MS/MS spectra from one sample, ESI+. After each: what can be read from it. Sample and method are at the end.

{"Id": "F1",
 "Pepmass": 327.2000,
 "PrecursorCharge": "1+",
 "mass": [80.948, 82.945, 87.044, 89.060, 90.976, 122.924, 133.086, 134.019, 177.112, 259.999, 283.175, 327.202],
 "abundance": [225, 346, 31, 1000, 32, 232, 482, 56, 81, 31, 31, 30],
 "annotation": ["", "", "", "C4H9O2+ from *CCOCCO", "", "", "C6H13O3+ from *CCOCCOCCO", "", "C8H17O4+ from *CCOCCOCCOCCO", "", "", "C14H31O8+ (precursor)"]}
Call: Likely heptaethylene glycol, OCCOCCOCCOCCOCCOCCOCCO (C14H30O8, [M+H]+). This scan alone may not settle the call. Elutes at 14 s.
Ranked candidates for C14H30O8 [M+H]+: 80% heptaethylene glycol, OCCOCCOCCOCCOCCOCCOCCO | 20% none of these

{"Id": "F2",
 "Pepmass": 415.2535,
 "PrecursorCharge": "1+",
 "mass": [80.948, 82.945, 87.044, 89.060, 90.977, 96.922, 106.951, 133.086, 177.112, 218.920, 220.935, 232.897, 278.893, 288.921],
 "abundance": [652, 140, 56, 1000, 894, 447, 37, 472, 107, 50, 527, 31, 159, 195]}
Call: [M+H]+ of C18H38O10; best candidate, uncertain: Nonaethylene glycol, OCCOCCOCCOCCOCCOCCOCCOCCOCCO. Much of the strong signal is not assigned to this ion. Elutes at 14 s.

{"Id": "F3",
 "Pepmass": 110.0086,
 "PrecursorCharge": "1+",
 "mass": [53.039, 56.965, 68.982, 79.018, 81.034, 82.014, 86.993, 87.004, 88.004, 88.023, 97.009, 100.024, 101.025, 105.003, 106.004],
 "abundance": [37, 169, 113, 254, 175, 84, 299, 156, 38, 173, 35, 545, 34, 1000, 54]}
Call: Likely magnesium adduct ion: MgC3H4NO2+. Elutes at 15 s.

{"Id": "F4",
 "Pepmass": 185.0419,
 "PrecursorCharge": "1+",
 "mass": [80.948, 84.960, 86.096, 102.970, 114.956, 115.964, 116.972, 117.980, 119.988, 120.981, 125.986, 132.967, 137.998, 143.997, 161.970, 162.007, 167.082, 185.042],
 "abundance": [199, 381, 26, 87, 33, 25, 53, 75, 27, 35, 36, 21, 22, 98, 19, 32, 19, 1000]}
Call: Tentative composition C6H10NaO5+. This scan alone may not settle the call. Elutes at 15 s.

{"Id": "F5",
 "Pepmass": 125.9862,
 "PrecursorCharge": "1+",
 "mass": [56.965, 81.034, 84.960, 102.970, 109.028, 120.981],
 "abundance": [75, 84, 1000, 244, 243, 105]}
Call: Likely calcium adduct ion: CaC3H4NO2+. Elutes at 16 s.

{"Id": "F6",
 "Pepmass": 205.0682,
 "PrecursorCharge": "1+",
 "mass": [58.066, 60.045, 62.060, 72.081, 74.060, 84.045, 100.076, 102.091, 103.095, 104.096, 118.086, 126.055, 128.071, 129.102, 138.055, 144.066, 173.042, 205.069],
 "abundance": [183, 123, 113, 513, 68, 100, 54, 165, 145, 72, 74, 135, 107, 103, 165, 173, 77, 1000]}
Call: Neutral losses: CH4O to 173.042. Low-mass fragments fit 138.055 C7H8NO2+, 128.071 C6H10NO2+, 126.055 C6H8NO2+, 100.076 C5H10NO+, 84.045 C4H6NO+, 74.060 C3H8NO+, 62.060 C2H8NO+, 60.045 C2H6NO+, 58.066 C3H8N+. Elutes at 16 s.

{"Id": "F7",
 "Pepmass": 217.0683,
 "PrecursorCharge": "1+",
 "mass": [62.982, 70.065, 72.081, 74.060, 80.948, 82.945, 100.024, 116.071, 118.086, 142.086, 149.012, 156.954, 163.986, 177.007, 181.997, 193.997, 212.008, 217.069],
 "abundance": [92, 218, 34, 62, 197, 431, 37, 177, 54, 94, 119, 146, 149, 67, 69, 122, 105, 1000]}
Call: Low-mass fragments fit 74.060 C3H8NO+, 70.065 C4H8N+. Elutes at 16 s.

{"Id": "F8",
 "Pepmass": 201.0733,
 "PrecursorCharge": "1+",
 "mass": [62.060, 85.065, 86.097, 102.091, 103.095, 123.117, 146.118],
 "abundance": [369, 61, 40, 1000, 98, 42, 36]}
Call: Likely inorganic or metal-containing ion. This scan alone may not settle the call. Elutes at 17 s.

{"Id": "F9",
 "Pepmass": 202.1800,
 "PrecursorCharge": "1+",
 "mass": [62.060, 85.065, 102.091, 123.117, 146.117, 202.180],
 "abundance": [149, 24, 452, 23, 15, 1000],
 "annotation": ["C2H8NO+", "C5H9O+", "C5H12NO+", "C9H15+ loss of C2H9NO2", "", "C11H24NO2+ (precursor)"]}
Call: Likely 4-Hydroxy-1-(2-hydroxyethyl)-2,2,6,6-tetramethylpiperidine, CC1(C)CC(O)CC(C)(C)N1CCO (C11H23NO2, [M+H]+). Elutes at 17 s.
Ranked candidates for C11H23NO2 [M+H]+: 78% 4-Hydroxy-1-(2-hydroxyethyl)-2,2,6,6-tetramethylpiperidine, CC1(C)CC(O)CC(C)(C)N1CCO | 4% 1-(2-hydroxyethyl)-2,2,5,6-tetramethylpiperidin-4-ol, CC1C(O)CC(C)(C)N(CCO)C1C | 4% 1-(2-hydroxyethyl)-2,2,5,5-tetramethylpiperidin-4-ol, CC1(C)CN(CCO)C(C)(C)CC1O | 14% none of these

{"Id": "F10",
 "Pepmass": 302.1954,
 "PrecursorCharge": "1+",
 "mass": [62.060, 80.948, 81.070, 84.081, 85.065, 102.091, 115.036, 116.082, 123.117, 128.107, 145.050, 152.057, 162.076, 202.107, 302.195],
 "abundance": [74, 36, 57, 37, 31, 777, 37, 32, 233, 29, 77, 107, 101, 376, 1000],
 "annotation": ["C2H8NO+", "", "C6H9+", "C5H10N+", "C5H9O+", "C5H12NO+", "", "", "C9H15+", "", "C6H9O4+", "", "C6H12NO4+", "C9H16NO4+", "C15H28NO5+ (precursor)"]}
Call: Tentatively CC1(C)CC(OC(=O)CCC(=O)O)CC(C)(C)N1CCO or a related isomer (C15H27NO5, [M+H]+). Elutes at 17 s.
Ranked candidates for C15H27NO5 [M+H]+: 30% CC1(C)CC(O)CC(C)(C)N1CCOC(=O)CCC(=O)O | 30% CC1(C)CC(OC(=O)CCC(=O)O)CC(C)(C)N1CCO | 40% none of these

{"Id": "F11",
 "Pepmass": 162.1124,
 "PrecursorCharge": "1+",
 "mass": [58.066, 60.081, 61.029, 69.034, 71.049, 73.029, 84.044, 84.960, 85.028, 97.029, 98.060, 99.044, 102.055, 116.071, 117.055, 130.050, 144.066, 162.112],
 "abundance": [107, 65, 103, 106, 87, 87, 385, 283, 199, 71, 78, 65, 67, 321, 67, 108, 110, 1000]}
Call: Neutral losses: C2H7N to 117.055, C2H6O to 116.071, C3H9NO2 to 71.049. Low-mass fragments fit 117.055 C5H9O3+, 116.071 C5H10NO2+, 102.055 C4H8NO2+, 73.029 C3H5O2+, 71.049 C4H7O+, 61.029 C2H5O2+, 60.081 C3H10N+, 58.066 C3H8N+. Elutes at 18 s.

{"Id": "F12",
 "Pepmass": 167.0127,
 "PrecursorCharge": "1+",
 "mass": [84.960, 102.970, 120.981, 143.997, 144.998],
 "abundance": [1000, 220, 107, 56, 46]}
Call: Likely inorganic or metal-containing ion. Elutes at 19 s.

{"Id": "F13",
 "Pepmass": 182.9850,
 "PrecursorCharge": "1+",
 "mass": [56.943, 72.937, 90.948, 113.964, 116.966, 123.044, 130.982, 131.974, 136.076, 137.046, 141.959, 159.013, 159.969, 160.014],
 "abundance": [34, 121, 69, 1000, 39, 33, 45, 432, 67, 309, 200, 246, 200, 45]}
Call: Likely inorganic or metal-containing ion. Elutes at 20 s.

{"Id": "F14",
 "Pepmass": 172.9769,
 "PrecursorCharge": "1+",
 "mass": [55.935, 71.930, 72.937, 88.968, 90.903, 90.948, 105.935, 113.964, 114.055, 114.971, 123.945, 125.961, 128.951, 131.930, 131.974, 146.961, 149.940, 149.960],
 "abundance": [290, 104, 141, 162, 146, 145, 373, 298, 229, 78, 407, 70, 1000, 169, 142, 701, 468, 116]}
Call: Likely inorganic or metal-containing ion. Elutes at 20 s.

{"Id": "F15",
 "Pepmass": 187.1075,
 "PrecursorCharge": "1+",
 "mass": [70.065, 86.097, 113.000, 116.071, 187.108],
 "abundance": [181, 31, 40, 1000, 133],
 "annotation": ["C4H8N+", "", "", "C5H10NO2+ loss of C3H5NO", "C8H15N2O3+ (precursor)"]}
Call: [M+H]+ of C8H14N2O3; probably Alanyl-proline, CC(N)C(=O)N1CCCC1C(=O)O or a near isomer. Class: Carboxylic acids and derivatives. Elutes at 21 s.
Ranked candidates for C8H14N2O3 [M+H]+: 73% Alanyl-proline, CC(N)C(=O)N1CCCC1C(=O)O | 27% none of these

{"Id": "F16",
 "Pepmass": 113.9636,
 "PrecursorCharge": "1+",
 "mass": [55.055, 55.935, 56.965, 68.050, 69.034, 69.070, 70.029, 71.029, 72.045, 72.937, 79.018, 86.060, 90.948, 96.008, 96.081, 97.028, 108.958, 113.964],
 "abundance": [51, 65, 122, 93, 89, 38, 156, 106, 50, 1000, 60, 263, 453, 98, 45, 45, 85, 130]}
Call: Likely iron adduct ion: FeC2H4NO+. Elutes at 21 s.

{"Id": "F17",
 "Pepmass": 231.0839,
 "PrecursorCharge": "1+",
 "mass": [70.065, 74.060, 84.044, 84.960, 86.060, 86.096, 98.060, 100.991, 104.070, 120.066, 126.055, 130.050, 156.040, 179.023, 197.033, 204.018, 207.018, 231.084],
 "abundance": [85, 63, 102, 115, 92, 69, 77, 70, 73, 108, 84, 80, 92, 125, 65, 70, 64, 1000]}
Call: Low-mass fragments fit 120.066 C4H10NO3+, 98.060 C5H8NO+, 86.060 C4H8NO+, 84.044 C4H6NO+, 74.060 C3H8NO+, 70.065 C4H8N+. Elutes at 21 s.

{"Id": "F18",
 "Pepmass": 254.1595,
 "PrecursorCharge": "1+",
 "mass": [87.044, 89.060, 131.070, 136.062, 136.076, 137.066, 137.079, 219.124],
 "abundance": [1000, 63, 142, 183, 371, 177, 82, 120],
 "annotation": ["C4H7O2+", "C4H9O2+", "C6H11O3+", "", "C8H10NO+", "", "", ""]}
Call: Tentative composition C10H24NO6+. Elutes at 22 s.

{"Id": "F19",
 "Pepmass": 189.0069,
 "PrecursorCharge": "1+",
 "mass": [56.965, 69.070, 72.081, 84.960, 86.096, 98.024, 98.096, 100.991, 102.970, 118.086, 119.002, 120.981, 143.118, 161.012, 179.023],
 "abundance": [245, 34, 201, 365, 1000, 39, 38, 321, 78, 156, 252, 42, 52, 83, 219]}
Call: Likely calcium adduct ion: CaC5H9O5+. Elutes at 23 s.

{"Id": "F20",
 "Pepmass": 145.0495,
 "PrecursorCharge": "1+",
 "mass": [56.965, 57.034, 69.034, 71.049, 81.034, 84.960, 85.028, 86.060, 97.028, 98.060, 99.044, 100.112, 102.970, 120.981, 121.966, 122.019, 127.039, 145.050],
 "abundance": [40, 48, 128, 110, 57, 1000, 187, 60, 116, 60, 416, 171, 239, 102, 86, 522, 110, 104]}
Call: Tentative composition C6H9O4+. Possibly formed in the source. Much of the strong signal is not assigned to this ion. Elutes at 23 s.

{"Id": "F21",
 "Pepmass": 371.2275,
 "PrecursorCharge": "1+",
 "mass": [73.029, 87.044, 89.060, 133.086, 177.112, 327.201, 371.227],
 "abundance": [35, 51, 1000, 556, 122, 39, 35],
 "annotation": ["", "C4H7O2+", "C4H9O2+ from *CCOCCO", "C6H13O3+ from *CCOCCOCCO", "C8H17O4+ from *CCOCCOCCOCCO", "", "C16H35O9+ (precursor)"]}
Call: Likely Octaethylene glycol, OCCOCCOCCOCCOCCOCCOCCOCCO (C16H34O9, [M+H]+). Class: Organooxygen compounds. Elutes at 24 s.
Ranked candidates for C16H34O9 [M+H]+: 73% Octaethylene glycol, OCCOCCOCCOCCOCCOCCOCCOCCO | 27% none of these

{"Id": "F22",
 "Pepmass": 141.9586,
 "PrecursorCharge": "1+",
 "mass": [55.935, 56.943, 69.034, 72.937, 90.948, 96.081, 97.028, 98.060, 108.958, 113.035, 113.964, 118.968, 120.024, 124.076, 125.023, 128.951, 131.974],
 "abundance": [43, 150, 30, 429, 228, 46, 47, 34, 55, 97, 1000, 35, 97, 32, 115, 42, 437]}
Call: Likely inorganic or metal-containing ion. Elutes at 25 s.

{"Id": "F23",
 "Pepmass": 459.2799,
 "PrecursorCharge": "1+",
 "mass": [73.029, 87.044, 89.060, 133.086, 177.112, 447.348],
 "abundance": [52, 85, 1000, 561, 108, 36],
 "annotation": ["C3H5O2+", "C4H7O2+", "C4H9O2+", "C6H13O3+", "C8H17O4+", ""]}
Call: [M+H]+ of C20H42O11; best candidate, uncertain: decaethylene glycol, OCCOCCOCCOCCOCCOCCOCCOCCOCCOCCO. Elutes at 26 s.
Ranked candidates for C20H42O11 [M+H]+: 67% decaethylene glycol, OCCOCCOCCOCCOCCOCCOCCOCCOCCOCCO | 33% none of these

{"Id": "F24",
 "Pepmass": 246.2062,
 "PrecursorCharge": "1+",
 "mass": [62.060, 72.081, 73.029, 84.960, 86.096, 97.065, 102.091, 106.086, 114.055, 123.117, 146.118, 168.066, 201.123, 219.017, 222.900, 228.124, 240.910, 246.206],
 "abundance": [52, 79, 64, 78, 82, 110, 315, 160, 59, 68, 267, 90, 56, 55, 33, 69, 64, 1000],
 "annotation": ["C2H8NO+", "C4H10N+", "C3H5O2+", "", "C5H12N+", "C6H9O+", "C5H12NO+", "C4H12NO2+", "C5H8NO2+", "C9H15+", "C7H16NO2+", "", "", "", "", "", "", "C13H28NO3+ (precursor)"]}
Call: Ion C13H28NO3+, likely [M+H]+ of C13H27NO3; structure open. Elutes at 26 s.

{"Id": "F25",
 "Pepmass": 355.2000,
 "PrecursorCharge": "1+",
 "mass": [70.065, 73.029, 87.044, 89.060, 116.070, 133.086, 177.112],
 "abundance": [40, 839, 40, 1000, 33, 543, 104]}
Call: Low-mass fragments fit 133.086 C6H13O3+, 89.060 C4H9O2+, 73.029 C3H5O2+. Formula candidates: C14H32N2O6P+, score 0.09. Elutes at 26 s.

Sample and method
Source given for the study: environmental samples
Instrument: Q Exactive
Preparation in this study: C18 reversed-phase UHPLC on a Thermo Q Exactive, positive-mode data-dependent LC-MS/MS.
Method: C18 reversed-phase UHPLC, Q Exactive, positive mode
Data set: EMP 500 Metabolomics
Keywords: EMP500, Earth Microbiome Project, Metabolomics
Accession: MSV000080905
